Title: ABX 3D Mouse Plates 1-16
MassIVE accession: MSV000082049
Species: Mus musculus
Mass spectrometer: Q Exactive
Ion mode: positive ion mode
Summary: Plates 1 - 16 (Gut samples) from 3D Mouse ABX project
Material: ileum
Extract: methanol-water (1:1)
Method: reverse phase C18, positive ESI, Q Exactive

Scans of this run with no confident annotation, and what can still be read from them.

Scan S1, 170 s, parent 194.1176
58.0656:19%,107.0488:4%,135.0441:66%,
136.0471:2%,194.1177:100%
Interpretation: [M]+ of C11H16NO2; best candidate, uncertain: (4-carboxyphenyl)methyl-trimethylazanium, C[N+](C)(C)Cc1ccc(C(=O)O)cc1. Confidence 0.58.
Candidates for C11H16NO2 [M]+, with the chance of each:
- (4-carboxyphenyl)methyl-trimethylazanium, C[N+](C)(C)Cc1ccc(C(=O)O)cc1, p=58%
- (3-carboxyphenyl)methyl-trimethylazanium, C[N+](C)(C)Cc1cccc(C(=O)O)c1, p=6%
- none of these, p=36%
Peaks:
- 194.1177 precursor
- 135.0441 C8H7O2+ (C3H9N lost)
- 107.0488 C7H7O+ (C4H9NO lost)
- 58.0656 C3H8N+

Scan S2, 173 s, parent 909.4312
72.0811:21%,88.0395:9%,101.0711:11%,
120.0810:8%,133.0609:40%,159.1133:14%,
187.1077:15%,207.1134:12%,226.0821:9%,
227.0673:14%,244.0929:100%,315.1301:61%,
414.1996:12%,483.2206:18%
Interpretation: Tentative composition C39H61N10O15+. Confidence 0.54.
Peaks:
- 244.0929 C9H14N3O5+
- 226.0821 C9H12N3O4+
- 207.1134 C11H15N2O2+
- 187.1077 C8H15N2O3+
- 159.1133 C7H15N2O2+
- 133.0609 C4H9N2O3+
- 120.0810 C8H10N+
- 101.0711 C4H9N2O+
- 88.0395 C3H6NO2+
- 72.0811 C4H10N+

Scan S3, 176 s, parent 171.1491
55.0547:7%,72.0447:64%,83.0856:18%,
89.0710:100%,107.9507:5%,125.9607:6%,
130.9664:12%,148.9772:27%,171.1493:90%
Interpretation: [M+H]+ of C9H18N2O; best candidate, uncertain: 3-Cyclohexyl-1,1-dimethylurea, CN(C)C(=O)NC1CCCCC1. Confidence 0.58.
Candidates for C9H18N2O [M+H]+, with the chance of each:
- 3-Cyclohexyl-1,1-dimethylurea, CN(C)C(=O)NC1CCCCC1, p=58%
- none of these, p=42%
Peaks:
- 171.1493 precursor
- 89.0710 C3H9N2O+ (C6H10 lost)
- 83.0856 C6H11+ (C3H8N2O lost)
- 72.0447 C3H6NO+ (C6H13N lost)
- 55.0547 C4H7+

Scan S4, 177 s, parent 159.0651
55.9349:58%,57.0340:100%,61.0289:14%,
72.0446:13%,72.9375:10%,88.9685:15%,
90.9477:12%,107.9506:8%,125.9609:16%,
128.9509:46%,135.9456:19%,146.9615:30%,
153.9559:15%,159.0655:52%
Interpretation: Tentative composition C7H11O4+.

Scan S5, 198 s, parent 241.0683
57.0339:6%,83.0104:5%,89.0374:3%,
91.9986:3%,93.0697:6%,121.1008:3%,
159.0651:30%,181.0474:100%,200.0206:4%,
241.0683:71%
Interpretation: [M+Na]+ of C9H14O6; best candidate, uncertain: triacetin, CC(=O)OCC(COC(C)=O)OC(C)=O. Likely class: Glycerolipids. Confidence 0.68.
Candidates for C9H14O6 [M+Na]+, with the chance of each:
- triacetin, CC(=O)OCC(COC(C)=O)OC(C)=O, p=68%
- none of these, p=32%
Peaks:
- 241.0683 precursor
- 181.0474 C7H10NaO4+ (C2H4O2 lost)
- 159.0651 C7H11O4+ (C2H3NaO2 lost)
- 93.0697 C7H9+
- 83.0104 C2H4NaO2+
- 57.0339 C3H5O+

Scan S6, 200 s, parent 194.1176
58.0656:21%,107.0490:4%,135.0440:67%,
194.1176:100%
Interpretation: [M]+ of C11H16NO2; best candidate, uncertain: (4-carboxyphenyl)methyl-trimethylazanium, C[N+](C)(C)Cc1ccc(C(=O)O)cc1. Confidence 0.58.
Candidates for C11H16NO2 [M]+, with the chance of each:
- (4-carboxyphenyl)methyl-trimethylazanium, C[N+](C)(C)Cc1ccc(C(=O)O)cc1, p=58%
- (3-carboxyphenyl)methyl-trimethylazanium, C[N+](C)(C)Cc1cccc(C(=O)O)c1, p=6%
- none of these, p=36%
Peaks:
- 194.1176 precursor
- 135.0440 C8H7O2+ (C3H9N lost)
- 107.0490 C7H7O+ (C4H9NO lost)
- 58.0656 C3H8N+

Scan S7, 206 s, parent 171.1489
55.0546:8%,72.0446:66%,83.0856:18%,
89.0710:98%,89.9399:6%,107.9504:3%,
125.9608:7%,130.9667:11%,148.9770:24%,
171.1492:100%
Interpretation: [M+H]+ of C9H18N2O; best candidate, uncertain: 3-Cyclohexyl-1,1-dimethylurea, CN(C)C(=O)NC1CCCCC1. Confidence 0.57.
Candidates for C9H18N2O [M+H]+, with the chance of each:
- 3-Cyclohexyl-1,1-dimethylurea, CN(C)C(=O)NC1CCCCC1, p=57%
- none of these, p=43%
Peaks:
- 171.1492 precursor
- 89.0710 C3H9N2O+ (C6H10 lost)
- 83.0856 C6H11+ (C3H8N2O lost)
- 72.0446 C3H6NO+ (C6H13N lost)
- 55.0546 C4H7+

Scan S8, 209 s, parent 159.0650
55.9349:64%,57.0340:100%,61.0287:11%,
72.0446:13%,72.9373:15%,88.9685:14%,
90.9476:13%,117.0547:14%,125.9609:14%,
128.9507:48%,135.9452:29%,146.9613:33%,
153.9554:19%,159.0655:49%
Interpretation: Tentative composition C7H11O4+.

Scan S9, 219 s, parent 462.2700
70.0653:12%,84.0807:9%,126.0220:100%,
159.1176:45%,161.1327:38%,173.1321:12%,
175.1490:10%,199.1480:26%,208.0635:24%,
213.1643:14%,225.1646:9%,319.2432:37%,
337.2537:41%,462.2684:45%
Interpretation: By mass alone: 173.1321 C13H17+, 161.1327 C12H17+, 84.0807 C5H10N+, 70.0653 C4H8N+.

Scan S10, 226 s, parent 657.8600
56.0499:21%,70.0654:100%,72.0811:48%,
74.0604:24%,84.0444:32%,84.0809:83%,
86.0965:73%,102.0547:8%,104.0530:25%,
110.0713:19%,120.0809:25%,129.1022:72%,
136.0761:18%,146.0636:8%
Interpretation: By mass alone: 136.0761 C8H10NO+, 129.1022 C6H13N2O+, 120.0809 C8H10N+, 110.0713 C5H8N3+, 102.0547 C4H8NO2+, 86.0965 C5H12N+, 84.0809 C5H10N+, 84.0444 C4H6NO+, 74.0604 C3H8NO+, 72.0811 C4H10N+, 70.0654 C4H8N+, 56.0499 C3H6N+.

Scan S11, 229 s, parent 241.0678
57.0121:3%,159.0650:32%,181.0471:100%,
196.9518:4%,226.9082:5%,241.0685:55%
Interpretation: Likely triacetin, CC(=O)OCC(COC(C)=O)OC(C)=O or a close isomer (C9H14O6, [M+Na]+). Confidence 0.81.
Candidates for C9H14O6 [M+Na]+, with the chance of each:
- triacetin, CC(=O)OCC(COC(C)=O)OC(C)=O, p=44%
- dimethyl 3-acetyloxypentanedioate, COC(=O)CC(CC(=O)OC)OC(C)=O, p=5%
- none of these, p=51%
Peaks:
- 241.0685 precursor
- 181.0471 C7H10NaO4+ (C2H4O2 lost)
- 159.0650 C7H11O4+ (C2H3NaO2 lost)

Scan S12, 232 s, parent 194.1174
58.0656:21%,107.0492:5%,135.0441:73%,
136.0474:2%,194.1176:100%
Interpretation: [M]+ of C11H16NO2; best candidate, uncertain: (4-carboxyphenyl)methyl-trimethylazanium, C[N+](C)(C)Cc1ccc(C(=O)O)cc1. Confidence 0.58.
Candidates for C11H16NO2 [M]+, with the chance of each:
- (4-carboxyphenyl)methyl-trimethylazanium, C[N+](C)(C)Cc1ccc(C(=O)O)cc1, p=58%
- (3-carboxyphenyl)methyl-trimethylazanium, C[N+](C)(C)Cc1cccc(C(=O)O)c1, p=6%
- none of these, p=36%
Peaks:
- 194.1176 precursor
- 135.0441 C8H7O2+ (C3H9N lost)
- 107.0492 C7H7O+ (C4H9NO lost)
- 58.0656 C3H8N+

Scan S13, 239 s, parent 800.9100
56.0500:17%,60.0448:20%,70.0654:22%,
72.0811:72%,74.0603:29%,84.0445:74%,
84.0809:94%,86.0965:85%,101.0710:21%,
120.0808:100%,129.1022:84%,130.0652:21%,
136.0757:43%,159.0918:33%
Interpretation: By mass alone: 159.0918 C10H11N2+, 136.0757 C8H10NO+, 130.0652 C9H8N+, 129.1022 C6H13N2O+, 120.0808 C8H10N+, 101.0710 C4H9N2O+, 86.0965 C5H12N+, 84.0809 C5H10N+, 84.0445 C4H6NO+, 74.0603 C3H8NO+, 72.0811 C4H10N+, 70.0654 C4H8N+, 60.0448 C2H6NO+, 56.0500 C3H6N+.

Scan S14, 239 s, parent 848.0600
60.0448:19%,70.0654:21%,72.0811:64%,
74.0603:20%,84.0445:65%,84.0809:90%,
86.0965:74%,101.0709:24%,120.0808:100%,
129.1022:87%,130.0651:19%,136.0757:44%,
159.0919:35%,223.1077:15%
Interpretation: By mass alone: 159.0919 C10H11N2+, 136.0757 C8H10NO+, 130.0651 C9H8N+, 129.1022 C6H13N2O+, 120.0808 C8H10N+, 101.0709 C4H9N2O+, 86.0965 C5H12N+, 84.0809 C5H10N+, 84.0445 C4H6NO+, 74.0603 C3H8NO+, 72.0811 C4H10N+, 70.0654 C4H8N+, 60.0448 C2H6NO+.

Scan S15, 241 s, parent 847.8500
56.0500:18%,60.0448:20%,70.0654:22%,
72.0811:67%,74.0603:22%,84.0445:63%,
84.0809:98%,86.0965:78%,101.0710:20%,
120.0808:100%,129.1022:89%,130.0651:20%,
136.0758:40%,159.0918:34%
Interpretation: By mass alone: 159.0918 C10H11N2+, 136.0758 C8H10NO+, 130.0651 C9H8N+, 129.1022 C6H13N2O+, 120.0808 C8H10N+, 101.0710 C4H9N2O+, 86.0965 C5H12N+, 84.0809 C5H10N+, 84.0445 C4H6NO+, 74.0603 C3H8NO+, 72.0811 C4H10N+, 70.0654 C4H8N+, 60.0448 C2H6NO+, 56.0500 C3H6N+.

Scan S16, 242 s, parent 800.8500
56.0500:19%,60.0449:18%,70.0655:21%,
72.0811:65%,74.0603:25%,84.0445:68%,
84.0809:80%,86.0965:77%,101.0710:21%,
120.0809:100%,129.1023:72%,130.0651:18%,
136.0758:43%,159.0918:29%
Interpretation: By mass alone: 159.0918 C10H11N2+, 136.0758 C8H10NO+, 130.0651 C9H8N+, 129.1023 C6H13N2O+, 120.0809 C8H10N+, 101.0710 C4H9N2O+, 86.0965 C5H12N+, 84.0809 C5H10N+, 84.0445 C4H6NO+, 74.0603 C3H8NO+, 72.0811 C4H10N+, 70.0655 C4H8N+, 60.0449 C2H6NO+, 56.0500 C3H6N+.

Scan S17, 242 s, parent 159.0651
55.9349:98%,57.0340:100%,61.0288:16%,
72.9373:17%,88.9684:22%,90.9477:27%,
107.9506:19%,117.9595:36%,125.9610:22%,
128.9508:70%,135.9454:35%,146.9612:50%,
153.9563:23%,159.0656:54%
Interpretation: Tentative composition C7H11O4+.

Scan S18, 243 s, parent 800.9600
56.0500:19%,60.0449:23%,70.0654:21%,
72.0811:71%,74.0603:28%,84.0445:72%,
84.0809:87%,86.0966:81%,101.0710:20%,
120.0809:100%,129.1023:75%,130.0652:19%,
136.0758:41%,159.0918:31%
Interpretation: By mass alone: 159.0918 C10H11N2+, 136.0758 C8H10NO+, 130.0652 C9H8N+, 129.1023 C6H13N2O+, 120.0809 C8H10N+, 101.0710 C4H9N2O+, 86.0966 C5H12N+, 84.0809 C5H10N+, 84.0445 C4H6NO+, 74.0603 C3H8NO+, 72.0811 C4H10N+, 70.0654 C4H8N+, 60.0449 C2H6NO+, 56.0500 C3H6N+.

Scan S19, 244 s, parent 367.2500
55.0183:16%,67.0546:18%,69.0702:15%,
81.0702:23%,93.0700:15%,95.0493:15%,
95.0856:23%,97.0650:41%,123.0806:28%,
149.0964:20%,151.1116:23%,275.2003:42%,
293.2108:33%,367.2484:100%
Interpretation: Tentative composition C21H35O5+. Confidence 0.80.
Peaks:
- 367.2484 precursor
- 293.2108 C18H29O3+ (C3H6O2 lost)
- 275.2003 C18H27O2+ (C3H8O3 lost)
- 151.1116 C10H15O+
- 149.0964 C10H13O+
- 123.0806 C8H11O+
- 97.0650 C6H9O+
- 95.0856 C7H11+
- 95.0493 C6H7O+
- 93.0700 C7H9+
- 81.0702 C6H9+
- 69.0702 C5H9+
- 67.0546 C5H7+
- 55.0183 C3H3O+

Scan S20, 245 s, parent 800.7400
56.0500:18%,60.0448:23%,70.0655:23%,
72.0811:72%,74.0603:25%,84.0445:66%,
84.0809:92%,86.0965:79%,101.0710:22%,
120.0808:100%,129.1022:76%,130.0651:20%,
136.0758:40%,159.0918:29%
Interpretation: By mass alone: 159.0918 C10H11N2+, 136.0758 C8H10NO+, 130.0651 C9H8N+, 129.1022 C6H13N2O+, 120.0808 C8H10N+, 101.0710 C4H9N2O+, 86.0965 C5H12N+, 84.0809 C5H10N+, 84.0445 C4H6NO+, 74.0603 C3H8NO+, 72.0811 C4H10N+, 70.0655 C4H8N+, 60.0448 C2H6NO+, 56.0500 C3H6N+.

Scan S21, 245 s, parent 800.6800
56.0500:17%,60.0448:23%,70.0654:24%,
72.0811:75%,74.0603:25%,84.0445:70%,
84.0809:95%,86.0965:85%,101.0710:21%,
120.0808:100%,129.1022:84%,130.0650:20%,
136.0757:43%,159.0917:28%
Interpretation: By mass alone: 159.0917 C10H11N2+, 136.0757 C8H10NO+, 130.0650 C9H8N+, 129.1022 C6H13N2O+, 120.0808 C8H10N+, 101.0710 C4H9N2O+, 86.0965 C5H12N+, 84.0809 C5H10N+, 84.0445 C4H6NO+, 74.0603 C3H8NO+, 72.0811 C4H10N+, 70.0654 C4H8N+, 60.0448 C2H6NO+, 56.0500 C3H6N+.

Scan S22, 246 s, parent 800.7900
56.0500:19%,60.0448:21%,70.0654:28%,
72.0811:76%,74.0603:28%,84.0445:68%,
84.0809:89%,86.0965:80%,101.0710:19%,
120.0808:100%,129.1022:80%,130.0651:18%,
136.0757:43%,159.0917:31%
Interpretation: By mass alone: 159.0917 C10H11N2+, 136.0757 C8H10NO+, 130.0651 C9H8N+, 129.1022 C6H13N2O+, 120.0808 C8H10N+, 101.0710 C4H9N2O+, 86.0965 C5H12N+, 84.0809 C5H10N+, 84.0445 C4H6NO+, 74.0603 C3H8NO+, 72.0811 C4H10N+, 70.0654 C4H8N+, 60.0448 C2H6NO+, 56.0500 C3H6N+.

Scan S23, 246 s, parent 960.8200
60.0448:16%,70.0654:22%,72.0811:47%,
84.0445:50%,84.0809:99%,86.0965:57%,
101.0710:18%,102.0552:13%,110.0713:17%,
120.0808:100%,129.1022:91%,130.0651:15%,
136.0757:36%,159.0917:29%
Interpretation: By mass alone: 159.0917 C10H11N2+, 136.0757 C8H10NO+, 130.0651 C9H8N+, 129.1022 C6H13N2O+, 120.0808 C8H10N+, 110.0713 C5H8N3+, 102.0552 C4H8NO2+, 101.0710 C4H9N2O+, 86.0965 C5H12N+, 84.0809 C5H10N+, 84.0445 C4H6NO+, 72.0811 C4H10N+, 70.0654 C4H8N+, 60.0448 C2H6NO+.

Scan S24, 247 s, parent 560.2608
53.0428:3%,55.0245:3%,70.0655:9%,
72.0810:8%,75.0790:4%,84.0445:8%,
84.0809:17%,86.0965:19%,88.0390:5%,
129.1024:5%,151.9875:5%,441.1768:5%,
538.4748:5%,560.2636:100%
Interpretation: By mass alone: 129.1024 C6H13N2O+, 88.0390 C3H6NO2+, 86.0965 C5H12N+, 84.0809 C5H10N+, 84.0445 C4H6NO+, 72.0810 C4H10N+, 70.0655 C4H8N+.

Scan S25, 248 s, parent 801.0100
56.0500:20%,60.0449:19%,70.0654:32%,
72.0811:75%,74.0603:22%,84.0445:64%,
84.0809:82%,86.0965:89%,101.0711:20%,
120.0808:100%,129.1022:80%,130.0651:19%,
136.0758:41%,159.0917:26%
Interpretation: By mass alone: 159.0917 C10H11N2+, 136.0758 C8H10NO+, 130.0651 C9H8N+, 129.1022 C6H13N2O+, 120.0808 C8H10N+, 101.0711 C4H9N2O+, 86.0965 C5H12N+, 84.0809 C5H10N+, 84.0445 C4H6NO+, 74.0603 C3H8NO+, 72.0811 C4H10N+, 70.0654 C4H8N+, 60.0449 C2H6NO+, 56.0500 C3H6N+.

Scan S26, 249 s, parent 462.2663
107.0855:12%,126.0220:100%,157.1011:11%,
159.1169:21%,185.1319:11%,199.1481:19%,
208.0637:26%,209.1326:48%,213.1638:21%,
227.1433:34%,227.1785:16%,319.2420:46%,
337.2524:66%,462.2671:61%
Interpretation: Tentative composition C26H40NO4S+. Confidence 0.64.
Peaks:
- 462.2671 precursor
- 337.2524 C24H33O+
- 319.2420 C24H31+
- 227.1785 C17H23+
- 227.1433 C16H19O+
- 213.1638 C16H21+
- 209.1326 C16H17+
- 208.0637 C7H14NO4S+
- 199.1481 C15H19+
- 185.1319 C14H17+
- 159.1169 C12H15+
- 157.1011 C12H13+
- 126.0220 C2H8NO3S+
- 107.0855 C8H11+

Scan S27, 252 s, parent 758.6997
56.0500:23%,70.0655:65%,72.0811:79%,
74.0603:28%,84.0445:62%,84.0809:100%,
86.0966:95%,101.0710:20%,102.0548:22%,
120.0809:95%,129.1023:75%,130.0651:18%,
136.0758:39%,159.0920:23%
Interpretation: By mass alone: 159.0920 C10H11N2+, 136.0758 C8H10NO+, 130.0651 C9H8N+, 129.1023 C6H13N2O+, 120.0809 C8H10N+, 102.0548 C4H8NO2+, 101.0710 C4H9N2O+, 86.0966 C5H12N+, 84.0809 C5H10N+, 84.0445 C4H6NO+, 74.0603 C3H8NO+, 72.0811 C4H10N+, 70.0655 C4H8N+, 56.0500 C3H6N+.

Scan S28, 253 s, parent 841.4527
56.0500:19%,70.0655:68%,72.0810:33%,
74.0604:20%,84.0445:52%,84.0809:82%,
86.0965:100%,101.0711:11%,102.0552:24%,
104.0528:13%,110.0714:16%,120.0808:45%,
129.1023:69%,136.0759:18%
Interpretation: By mass alone: 136.0759 C8H10NO+, 129.1023 C6H13N2O+, 120.0808 C8H10N+, 110.0714 C5H8N3+, 102.0552 C4H8NO2+, 101.0711 C4H9N2O+, 86.0965 C5H12N+, 84.0809 C5H10N+, 84.0445 C4H6NO+, 74.0604 C3H8NO+, 72.0810 C4H10N+, 70.0655 C4H8N+, 56.0500 C3H6N+.

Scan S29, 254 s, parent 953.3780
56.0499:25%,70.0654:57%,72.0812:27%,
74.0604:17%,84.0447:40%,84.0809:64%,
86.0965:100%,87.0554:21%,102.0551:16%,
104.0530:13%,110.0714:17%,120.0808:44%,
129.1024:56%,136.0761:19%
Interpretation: By mass alone: 136.0761 C8H10NO+, 129.1024 C6H13N2O+, 120.0808 C8H10N+, 110.0714 C5H8N3+, 102.0551 C4H8NO2+, 87.0554 C3H7N2O+, 86.0965 C5H12N+, 84.0809 C5H10N+, 84.0447 C4H6NO+, 74.0604 C3H8NO+, 72.0812 C4H10N+, 70.0654 C4H8N+, 56.0499 C3H6N+.
